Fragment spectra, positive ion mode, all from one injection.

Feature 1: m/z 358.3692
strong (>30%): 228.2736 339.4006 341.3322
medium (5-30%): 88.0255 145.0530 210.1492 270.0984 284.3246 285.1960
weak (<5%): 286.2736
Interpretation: Best ion formula, uncertain: C22H48NO2+. tR 27.7 min.

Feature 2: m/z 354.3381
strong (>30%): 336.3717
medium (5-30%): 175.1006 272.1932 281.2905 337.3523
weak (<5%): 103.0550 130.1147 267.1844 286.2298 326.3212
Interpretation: Best ion formula, uncertain: C22H44NO2+. A better scan would help confirm this. Much of the strong signal is not assigned to this ion. tR 27.0 min.

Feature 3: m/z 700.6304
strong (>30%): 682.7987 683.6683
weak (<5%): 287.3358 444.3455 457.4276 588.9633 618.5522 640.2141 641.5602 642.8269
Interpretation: Best ion formula, uncertain: C42H86NO4S+. This ion alone may not settle the call. Much of the strong signal is not assigned to this ion. tR 27.2 min.

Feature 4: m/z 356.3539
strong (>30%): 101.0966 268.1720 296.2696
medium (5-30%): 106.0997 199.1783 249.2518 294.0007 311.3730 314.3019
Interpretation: Best ion formula, uncertain: C22H46NO2+. Much of the strong signal is not assigned to this ion. tR 27.5 min.

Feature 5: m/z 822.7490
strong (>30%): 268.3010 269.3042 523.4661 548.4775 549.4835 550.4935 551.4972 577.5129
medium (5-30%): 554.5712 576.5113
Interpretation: Best ion formula, uncertain: C51H98NO6+. The selected precursor is its M+2 isotope peak. tR 27.4 min.

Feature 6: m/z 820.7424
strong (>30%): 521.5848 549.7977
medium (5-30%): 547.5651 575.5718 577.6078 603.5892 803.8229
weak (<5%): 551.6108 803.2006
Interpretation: Best ion formula, uncertain: C51H98NO6+. Much of the strong signal is not assigned to this ion. tR 27.3 min.

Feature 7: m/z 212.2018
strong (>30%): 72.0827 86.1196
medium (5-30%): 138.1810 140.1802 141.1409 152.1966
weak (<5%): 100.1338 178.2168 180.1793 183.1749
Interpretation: Best ion formula, uncertain: C13H26NO+. A better scan would help confirm this. Much of the strong signal is not assigned to this ion. tR 27.6 min.

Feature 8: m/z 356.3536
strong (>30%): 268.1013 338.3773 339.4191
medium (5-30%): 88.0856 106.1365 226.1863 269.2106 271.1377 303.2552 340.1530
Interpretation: Best ion formula, uncertain: C22H46NO2+. Much of the strong signal is not assigned to this ion. tR 27.1 min.

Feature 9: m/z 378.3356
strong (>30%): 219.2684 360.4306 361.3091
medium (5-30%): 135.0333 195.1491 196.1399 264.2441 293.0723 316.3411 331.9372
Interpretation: Neutral losses: NH3 to 361.3091. Composition C22H45NNaO2+; not identified further. This ion alone may not settle the call. Much of the strong signal is not assigned to this ion. tR 27.0 min.

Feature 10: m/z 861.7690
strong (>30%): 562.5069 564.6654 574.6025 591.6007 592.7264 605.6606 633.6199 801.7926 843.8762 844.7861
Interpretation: Best ion formula, uncertain: C53H101N2O6+. This ion alone may not settle the call. tR 27.4 min.

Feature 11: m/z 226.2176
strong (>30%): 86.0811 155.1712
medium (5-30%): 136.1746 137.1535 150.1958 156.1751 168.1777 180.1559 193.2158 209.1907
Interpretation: Neutral losses: NH3 to 209.1907. Best ion formula, uncertain: C14H28NO+. A better scan would help confirm this. Much of the strong signal is not assigned to this ion. tR 27.1 min.

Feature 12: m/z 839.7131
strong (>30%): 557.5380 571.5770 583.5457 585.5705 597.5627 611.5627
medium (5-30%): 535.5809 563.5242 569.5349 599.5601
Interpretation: Best ion formula, uncertain: C52H96NaO6+. This ion alone may not settle the call. tR 27.6 min.

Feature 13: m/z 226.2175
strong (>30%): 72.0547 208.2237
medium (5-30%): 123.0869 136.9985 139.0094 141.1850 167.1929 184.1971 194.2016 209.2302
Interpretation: Best ion formula, uncertain: C14H28NO+. A better scan would help confirm this. Much of the strong signal is not assigned to this ion. tR 27.6 min.

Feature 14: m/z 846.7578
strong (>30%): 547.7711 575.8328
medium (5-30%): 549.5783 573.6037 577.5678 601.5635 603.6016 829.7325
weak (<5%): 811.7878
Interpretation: Neutral losses: NH3 to 829.7325. Best ion formula, uncertain: C53H100NO6+. A better scan would help confirm this. Much of the strong signal is not assigned to this ion. tR 27.3 min.

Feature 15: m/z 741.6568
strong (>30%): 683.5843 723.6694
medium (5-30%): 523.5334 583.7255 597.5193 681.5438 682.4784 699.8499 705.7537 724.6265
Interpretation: Best ion formula, uncertain: C44H89N2O4S+. This ion alone may not settle the call. tR 27.2 min.

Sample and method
Organism: Homo sapiens
Instrument: LTQ Orbitrap Velos
Treatment: viral protein NSP12 plasmid
Time: 48 h
Strain: HEK293T
Material: cells
Study: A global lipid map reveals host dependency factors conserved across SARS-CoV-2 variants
